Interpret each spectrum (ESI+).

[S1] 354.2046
84.0804:27[C5H10N+] 85.0995:11 86.0955:71[C5H12N+] 98.0603:21[C5H8NO+] 110.0683:17 116.0707:100[C5H10NO2+] 117.0720:14 118.0861:13[C5H12NO2+] 120.0797:75[C8H10N+] 126.0558:62[C6H8NO2+] 129.0993:15 130.0935:11 136.0748:27[C8H10NO+] 175.1227:18[C11H15N2+ (loss of C6H13NO5)] 199.1814:13[C11H23N2O+ (loss of C6H5NO4)] 204.1180:17 207.0923:11[C14H11N2+ (loss of C3H17NO5)] 211.1446:59[C11H19N2O2+ (loss of C6H9NO3)] 215.1395:11[C10H19N2O3+ (loss of C7H9NO2)] 239.1407:60[C12H19N2O3+ (loss of C5H9NO2)] 241.1072:14[C12H17O5+ (loss of C5H11N3)] 241.1512:14 251.1548:11 268.1703:13 272.1716:11 319.1286:19 337.1478:11 354.2029:27[C17H28N3O5+ precursor]
Assignment: Tentative composition C17H28N3O5+. A better scan would help confirm this. Eluted at 2.9 min.

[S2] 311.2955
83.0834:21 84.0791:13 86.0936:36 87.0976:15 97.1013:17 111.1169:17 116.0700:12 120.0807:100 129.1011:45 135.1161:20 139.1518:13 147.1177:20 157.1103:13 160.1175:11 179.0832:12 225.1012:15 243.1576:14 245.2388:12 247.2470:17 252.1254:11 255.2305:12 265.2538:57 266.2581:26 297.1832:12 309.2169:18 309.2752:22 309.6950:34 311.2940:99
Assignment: Neutral losses: C2H6O to 265.2538. By mass alone: 111.1169 C8H15+, 97.1013 C7H13+. Formula: undetermined. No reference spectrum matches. Eluted at 2.9 min.

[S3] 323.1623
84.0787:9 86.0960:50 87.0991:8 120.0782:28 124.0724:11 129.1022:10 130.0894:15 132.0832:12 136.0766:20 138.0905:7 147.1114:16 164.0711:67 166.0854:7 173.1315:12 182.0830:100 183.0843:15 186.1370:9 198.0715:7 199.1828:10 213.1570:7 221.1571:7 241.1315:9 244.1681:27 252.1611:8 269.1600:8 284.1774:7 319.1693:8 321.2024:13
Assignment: Tentative composition C16H23N2O5+. A better scan would help confirm this. Eluted at 2.9 min.

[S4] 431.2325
86.0955:60[C5H12N+] 110.0701:24 116.0696:18 120.0801:47[C8H10N+] 129.1011:15 130.1022:11 136.0744:24[C6H8N4+•] 141.1034:53 143.1183:25[C7H15N2O+] 169.0977:57[C8H13N2O2+] 171.1148:34 173.1295:12[C8H17N2O2+] 185.1273:15[C9H17N2O2+] 185.1645:14[C10H21N2O+] 191.1224:11 201.1290:16 211.1440:11[C11H19N2O2+] 215.1443:20[C15H19O+] 217.1562:16[C13H19N3+•] 231.1708:16[C11H23N2O3+] 243.1366:21 245.1908:18[C17H25O+ (loss of C5H6N4O4)] 300.1566:11[C13H22N3O5+ (loss of C9H9N)] 300.1835:12[C18H24N2O2+•] 316.1659:52[C17H22N3O3+ (loss of C5H9NO2)] 429.2469:22 429.3053:14 431.2299:100[C22H31N4O5+ precursor]
Assignment: C22H31N4O5+; most likely C22H30N4O5 as [M+H]+. No structure assigned. A better scan would help confirm this. Eluted at 2.9 min.

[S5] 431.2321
84.0796:29 86.0945:89 110.0717:25[C5H8N3+] 116.0714:25[C5H10NO2+] 120.0801:100[C8H10N+] 129.1012:20[C6H13N2O+] 136.0759:32[C8H10NO+] 141.1013:58[C7H13N2O+] 143.1182:16[C7H15N2O+] 144.0789:15 147.1134:17[C6H15N2O2+] 159.0934:62 169.0964:73[C8H13N2O2+] 170.1020:16 173.1275:25[C8H17N2O2+] 175.1171:18 199.1464:19 201.1246:23[C9H17N2O3+] 217.1535:16[C10H21N2O3+] 229.1530:19 231.1709:32[C11H23N2O3+] 245.0920:30[C13H13N2O3+ (loss of C9H18N2O2)] 262.1219:40 263.1393:32[C14H19N2O3+ (loss of C8H12N2O2)] 316.1680:41 429.2732:26 429.3085:32 431.2309:96[C22H31N4O5+ precursor]
Assignment: Tentative composition C22H31N4O5+. A better scan would help confirm this. Eluted at 2.9 min.

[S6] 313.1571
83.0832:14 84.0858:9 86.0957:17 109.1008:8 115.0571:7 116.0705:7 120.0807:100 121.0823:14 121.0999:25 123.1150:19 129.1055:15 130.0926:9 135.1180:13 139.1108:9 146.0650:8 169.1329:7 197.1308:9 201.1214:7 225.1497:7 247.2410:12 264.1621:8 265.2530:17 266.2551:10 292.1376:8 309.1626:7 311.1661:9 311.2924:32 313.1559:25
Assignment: Composition C18H21N2O3+; not identified further. A better scan would help confirm this. Eluted at 2.9 min.

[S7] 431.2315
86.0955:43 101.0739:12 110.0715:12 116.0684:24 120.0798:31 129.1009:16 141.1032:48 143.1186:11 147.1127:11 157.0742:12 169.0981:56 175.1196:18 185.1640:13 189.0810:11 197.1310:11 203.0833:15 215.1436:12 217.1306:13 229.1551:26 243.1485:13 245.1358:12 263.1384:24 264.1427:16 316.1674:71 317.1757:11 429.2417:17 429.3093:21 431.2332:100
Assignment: By mass alone: 147.1127 C6H15N2O2+, 143.1186 C7H15N2O+, 141.1032 C7H13N2O+, 86.0955 C5H12N+. Commonly read as 86.0955 (leucine or isoleucine immonium), though other structures fit. Tentative formulas, best first: C19H33N6NaO2P+ 0.11. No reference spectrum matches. Eluted at 2.9 min.

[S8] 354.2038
84.0780:6 86.0947:48 98.0595:16[C5H8NO+] 110.0717:7[C5H8N3+] 116.0700:100[C5H10NO2+] 118.0700:6 120.0816:25[C8H10N+] 126.0544:33[C6H8NO2+] 126.0913:8[C7H12NO+] 127.0602:11 129.1018:9[C6H13N2O+] 136.0768:15[C8H10NO+] 158.0962:6[C11H12N+ (loss of C6H16N2O5)] 164.0706:15[C9H10NO2+ (loss of C8H18N2O3)] 199.1843:6 210.1132:32[C11H16NO3+ (loss of C6H12N2O2)] 211.1167:13 211.1437:46[C11H19N2O2+ (loss of C6H9NO3)] 212.1459:12 213.1228:8[C10H17N2O3+ (loss of C7H11NO2)] 215.1457:8 229.1535:6[C11H21N2O3+ (loss of C6H7NO2)] 233.1799:9 239.1415:42[C15H17N3+•] 298.1853:7 343.7026:7 352.1977:17 354.2045:18[C17H28N3O5+ precursor]
Assignment: Tentative composition C17H28N3O5+. This ion alone may not settle the call. Eluted at 2.9 min.

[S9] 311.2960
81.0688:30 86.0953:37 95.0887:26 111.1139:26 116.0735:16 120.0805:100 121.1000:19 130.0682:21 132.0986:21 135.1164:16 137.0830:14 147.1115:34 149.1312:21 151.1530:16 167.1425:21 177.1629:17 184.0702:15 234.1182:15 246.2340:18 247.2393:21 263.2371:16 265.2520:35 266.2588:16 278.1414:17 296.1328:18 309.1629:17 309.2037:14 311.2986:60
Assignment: Neutral losses: C2H6O to 265.2520. Formula: undetermined. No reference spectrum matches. Eluted at 2.9 min.

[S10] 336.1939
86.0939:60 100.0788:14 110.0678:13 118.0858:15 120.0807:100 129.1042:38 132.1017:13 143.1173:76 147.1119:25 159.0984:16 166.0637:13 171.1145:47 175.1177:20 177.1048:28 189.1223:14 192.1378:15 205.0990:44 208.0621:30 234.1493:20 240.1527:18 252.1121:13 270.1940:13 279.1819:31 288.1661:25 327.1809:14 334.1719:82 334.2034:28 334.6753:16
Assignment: Tentative composition C17H26N3O4+. Eluted at 2.9 min.

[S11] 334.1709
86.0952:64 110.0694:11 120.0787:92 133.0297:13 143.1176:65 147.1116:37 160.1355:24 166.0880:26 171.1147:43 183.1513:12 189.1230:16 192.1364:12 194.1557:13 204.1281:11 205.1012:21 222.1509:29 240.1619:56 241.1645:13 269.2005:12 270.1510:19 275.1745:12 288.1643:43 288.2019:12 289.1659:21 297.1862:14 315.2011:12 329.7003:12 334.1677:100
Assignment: Tentative composition C15H28NO5S+. A better scan would help confirm this. Eluted at 2.9 min.

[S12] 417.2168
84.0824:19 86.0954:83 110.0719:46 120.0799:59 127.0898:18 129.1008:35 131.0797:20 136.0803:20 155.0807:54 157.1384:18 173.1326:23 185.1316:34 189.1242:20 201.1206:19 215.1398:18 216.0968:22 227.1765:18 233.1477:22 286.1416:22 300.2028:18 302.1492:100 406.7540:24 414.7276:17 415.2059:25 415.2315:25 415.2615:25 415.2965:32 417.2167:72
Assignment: By mass alone: 173.1326 C13H17+, 86.0954 C5H12N+. Commonly read as 86.0954 (leucine or isoleucine immonium), though other structures fit. Formula: undetermined. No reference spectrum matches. Eluted at 2.9 min.

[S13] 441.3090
86.0953:28 116.0691:11 120.0798:13[C8H10N+] 129.1024:8[C6H13N2O+] 136.0748:8 147.1092:7 183.1456:6 185.1308:7 185.1656:13[C10H21N2O+] 195.1508:12 196.0971:7[C10H14NO3+] 196.1370:6 211.1413:8[C6H19N4O4+] 213.1591:10[C11H21N2O2+] 215.1424:15[C15H19O+] 229.1564:26[C14H19N3+•] 230.1183:11[C14H16NO2+] 231.1156:7[C18H15+] 298.2493:24[C16H32N3O2+ (loss of C6H9NO3)] 324.2312:7 325.2006:7 326.2454:40 439.2042:9 439.2511:11 439.2863:12 439.7256:11 439.7612:10 441.3090:100[C22H41N4O5+ precursor]
Assignment: C22H41N4O5+; most likely C22H40N4O5 as [M+H]+. No structure assigned. Eluted at 2.9 min.

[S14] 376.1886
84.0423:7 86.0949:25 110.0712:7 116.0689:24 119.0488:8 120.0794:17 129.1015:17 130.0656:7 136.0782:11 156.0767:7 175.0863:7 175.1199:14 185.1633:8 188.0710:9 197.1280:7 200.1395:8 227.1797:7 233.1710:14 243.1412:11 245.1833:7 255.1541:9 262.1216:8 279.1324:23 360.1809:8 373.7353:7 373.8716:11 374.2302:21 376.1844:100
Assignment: Tentative composition C19H26N3O5+. A better scan would help confirm this. Eluted at 2.9 min.

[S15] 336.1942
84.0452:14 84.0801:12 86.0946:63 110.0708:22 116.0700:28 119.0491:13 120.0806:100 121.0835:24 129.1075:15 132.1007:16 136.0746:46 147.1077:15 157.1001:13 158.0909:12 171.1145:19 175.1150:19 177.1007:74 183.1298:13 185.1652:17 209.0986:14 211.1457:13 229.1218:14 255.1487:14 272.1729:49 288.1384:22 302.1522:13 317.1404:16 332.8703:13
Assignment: Composition C17H26N3O4+; not identified further. A better scan would help confirm this. Eluted at 2.8 min.

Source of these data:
Organism or sample type: Mus musculus
MS platform: maXis
Study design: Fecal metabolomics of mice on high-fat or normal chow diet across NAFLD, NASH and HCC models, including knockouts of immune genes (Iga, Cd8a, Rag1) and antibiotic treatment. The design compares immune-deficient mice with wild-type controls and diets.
Time: 6 months
Method: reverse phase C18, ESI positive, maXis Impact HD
Material: feces
Genotype: Iga knockout
Antibiotics: none
Treatment: high-fat diet
Extract: ethanol-water (9:1)
Health: obese no IgA
Strain: C57Bl/6
Dataset: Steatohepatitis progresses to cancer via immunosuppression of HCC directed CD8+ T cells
